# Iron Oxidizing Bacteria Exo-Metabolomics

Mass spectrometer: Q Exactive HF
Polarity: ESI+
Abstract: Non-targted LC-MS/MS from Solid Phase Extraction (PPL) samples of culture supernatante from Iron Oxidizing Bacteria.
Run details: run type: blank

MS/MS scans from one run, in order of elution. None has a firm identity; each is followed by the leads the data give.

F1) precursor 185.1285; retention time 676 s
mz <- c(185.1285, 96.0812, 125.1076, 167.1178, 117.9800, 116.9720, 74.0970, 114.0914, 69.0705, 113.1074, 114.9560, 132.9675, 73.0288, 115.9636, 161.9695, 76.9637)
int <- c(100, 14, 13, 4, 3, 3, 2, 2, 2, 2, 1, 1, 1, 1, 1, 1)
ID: Precursor loses H2O to 167.1178, C2H4O2 to 125.1076. Ion C9H17N2O2+, likely [M+H]+ of C9H16N2O2; structure open. Estimated probability 0.86.
Ranked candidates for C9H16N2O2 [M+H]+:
- 3-(3,4,5,6-tetrahydro-2H-azepin-7-ylamino)propanoic acid, O=C(O)CCNC1=NCCCCC1: 49%
- none of these: 51%

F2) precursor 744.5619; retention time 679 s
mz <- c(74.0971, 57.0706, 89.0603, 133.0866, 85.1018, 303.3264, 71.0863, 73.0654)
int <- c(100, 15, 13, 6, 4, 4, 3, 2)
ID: Candidate ion formulas, none certain: C41H78NO10+, score 0.86. Top candidate: [M+H]+ of C41H77NO10. Assuming C41H78NO10+: fragment formulas: 74.0971 C4H12N+, 57.0706 C4H9+.

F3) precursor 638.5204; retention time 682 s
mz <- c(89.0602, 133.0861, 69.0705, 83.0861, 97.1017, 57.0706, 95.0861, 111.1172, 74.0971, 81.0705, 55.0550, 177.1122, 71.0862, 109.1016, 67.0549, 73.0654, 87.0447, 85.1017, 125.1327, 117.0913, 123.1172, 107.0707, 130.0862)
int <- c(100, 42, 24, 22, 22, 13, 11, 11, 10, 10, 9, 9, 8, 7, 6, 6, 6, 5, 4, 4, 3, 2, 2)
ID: Main product ions: 97.1017 C7H13+, 83.0861 C6H11+, 69.0705 C5H9+, 57.0706 C4H9+. [M+NH4]+ of C34H68O9; a weak lead is CCCCCCCCC=CCCCCCCCCOCCOCCOCCOCCOCCOCCOCCOCCO or something close to it. Likely class: Organooxygen compounds. Estimated probability 0.53.
Ranked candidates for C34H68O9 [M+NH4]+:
- CCCCCCCCC=CCCCCCCCCOCCOCCOCCOCCOCCOCCOCCOCCO: 53%
- CCCCCCCCC=CCCCCCCCCC(O)COCCOCCOCCOCCOCCOCCOCCO: 6%
- none of these: 41%

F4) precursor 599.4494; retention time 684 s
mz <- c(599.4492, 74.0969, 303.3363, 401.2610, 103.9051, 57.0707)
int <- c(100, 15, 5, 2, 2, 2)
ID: Best ion formula, uncertain: C32H64NaO8+. This ion alone may not settle the call.

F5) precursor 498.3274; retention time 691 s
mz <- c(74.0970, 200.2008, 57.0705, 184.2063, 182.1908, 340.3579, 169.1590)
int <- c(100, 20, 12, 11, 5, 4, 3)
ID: By mass alone: 74.0970 C4H12N+, 57.0705 C4H9+.

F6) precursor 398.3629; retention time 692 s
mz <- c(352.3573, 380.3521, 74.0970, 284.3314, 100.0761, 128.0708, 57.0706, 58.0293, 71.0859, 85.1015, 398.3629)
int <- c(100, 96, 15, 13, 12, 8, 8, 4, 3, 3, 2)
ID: Precursor loses CH2O2 to 352.3573. Assigned ions: 284.3314 C19H42N+, 100.0761 C5H10NO+, 74.0970 C4H12N+. Ion C24H48NO3+, likely [M+H]+ of C24H47NO3; structure open.

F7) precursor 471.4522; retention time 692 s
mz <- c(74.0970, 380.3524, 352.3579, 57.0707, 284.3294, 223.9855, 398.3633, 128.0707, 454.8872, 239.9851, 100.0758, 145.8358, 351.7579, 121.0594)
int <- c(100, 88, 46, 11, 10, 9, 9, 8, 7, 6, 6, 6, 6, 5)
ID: By mass alone: 128.0707 C6H10NO2+, 100.0758 C5H10NO+, 74.0970 C4H12N+. Candidate ion formulas, none certain: C28H59N2O3+, score 0.44.

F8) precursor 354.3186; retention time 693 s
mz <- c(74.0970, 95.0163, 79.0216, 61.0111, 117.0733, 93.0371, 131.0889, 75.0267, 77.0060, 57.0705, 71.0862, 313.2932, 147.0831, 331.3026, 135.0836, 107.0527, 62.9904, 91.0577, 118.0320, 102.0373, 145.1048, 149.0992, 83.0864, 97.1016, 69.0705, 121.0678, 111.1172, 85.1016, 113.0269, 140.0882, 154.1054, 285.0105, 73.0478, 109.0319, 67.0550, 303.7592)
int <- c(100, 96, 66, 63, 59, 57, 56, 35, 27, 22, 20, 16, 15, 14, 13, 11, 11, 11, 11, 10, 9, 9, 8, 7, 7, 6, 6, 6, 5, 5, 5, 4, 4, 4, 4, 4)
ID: By mass alone: 97.1016 C7H13+, 74.0970 C4H12N+, 71.0862 C5H11+, 69.0705 C5H9+, 57.0705 C4H9+.

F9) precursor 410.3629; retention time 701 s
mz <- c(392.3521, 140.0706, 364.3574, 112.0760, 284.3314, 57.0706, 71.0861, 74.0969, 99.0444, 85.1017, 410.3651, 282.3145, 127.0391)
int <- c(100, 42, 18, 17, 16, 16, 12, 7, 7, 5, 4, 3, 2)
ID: Precursor loses CH2O2 to 364.3574. Ion C25H48NO3+, likely [M+H]+ of C25H47NO3; structure open.

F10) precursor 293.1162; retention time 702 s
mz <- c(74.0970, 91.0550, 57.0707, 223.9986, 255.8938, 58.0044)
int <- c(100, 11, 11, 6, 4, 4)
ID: By mass alone: 91.0550 C7H7+, 74.0970 C4H12N+. Candidate ion formulas, none certain: C11H21N2O5S+, score 0.31.

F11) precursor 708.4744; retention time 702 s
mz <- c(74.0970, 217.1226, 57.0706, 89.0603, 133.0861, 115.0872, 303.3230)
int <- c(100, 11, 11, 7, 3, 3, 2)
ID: By mass alone: 89.0603 C4H9O2+, 74.0970 C4H12N+, 57.0706 C4H9+. Candidate ion formulas, none certain: C45H62N3O4+, score 0.19.

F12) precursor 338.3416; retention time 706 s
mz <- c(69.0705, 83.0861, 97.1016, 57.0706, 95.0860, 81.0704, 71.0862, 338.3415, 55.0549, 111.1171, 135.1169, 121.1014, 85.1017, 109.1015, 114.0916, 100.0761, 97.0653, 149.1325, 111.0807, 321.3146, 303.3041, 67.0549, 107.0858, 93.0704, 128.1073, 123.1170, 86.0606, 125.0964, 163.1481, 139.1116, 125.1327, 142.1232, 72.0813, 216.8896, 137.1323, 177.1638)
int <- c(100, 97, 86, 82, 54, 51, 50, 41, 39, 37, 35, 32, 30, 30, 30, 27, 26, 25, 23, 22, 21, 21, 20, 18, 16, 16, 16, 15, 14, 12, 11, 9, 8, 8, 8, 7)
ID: Main product ions: 97.1016 C7H13+, 95.0860 C7H11+, 83.0861 C6H11+, 81.0704 C6H9+, 69.0705 C5H9+, 57.0706 C4H9+. Ion C22H44NO+, likely [M+H]+ of C22H43NO; structure open. Likely class: Fatty Acyls. Estimated probability 0.94.

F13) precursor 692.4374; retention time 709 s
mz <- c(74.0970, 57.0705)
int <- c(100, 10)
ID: Candidate ion formulas, none certain: C38H62NO10+, score 0.56. Assuming C38H62NO10+: fragment formulas: 74.0970 C4H12N+, 57.0705 C4H9+.

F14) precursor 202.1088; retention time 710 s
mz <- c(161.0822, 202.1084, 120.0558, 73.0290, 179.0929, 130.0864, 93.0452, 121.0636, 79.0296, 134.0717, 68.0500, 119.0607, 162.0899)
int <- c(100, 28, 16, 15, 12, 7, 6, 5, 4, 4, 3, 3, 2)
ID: The ion is C10H12N5+. A better scan would help confirm this. Estimated probability 0.97.

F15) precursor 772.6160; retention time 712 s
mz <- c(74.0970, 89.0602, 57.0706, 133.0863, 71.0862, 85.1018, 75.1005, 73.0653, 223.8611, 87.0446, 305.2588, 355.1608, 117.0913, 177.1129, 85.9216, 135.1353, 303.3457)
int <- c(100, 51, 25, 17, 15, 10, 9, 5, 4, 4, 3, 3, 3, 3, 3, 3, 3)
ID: The ion is C40H86NO12+. A better scan would help confirm this. Estimated probability 0.91.

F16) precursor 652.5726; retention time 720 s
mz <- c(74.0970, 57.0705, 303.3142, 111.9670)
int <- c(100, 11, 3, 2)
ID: By mass alone: 74.0970 C4H12N+, 57.0705 C4H9+.
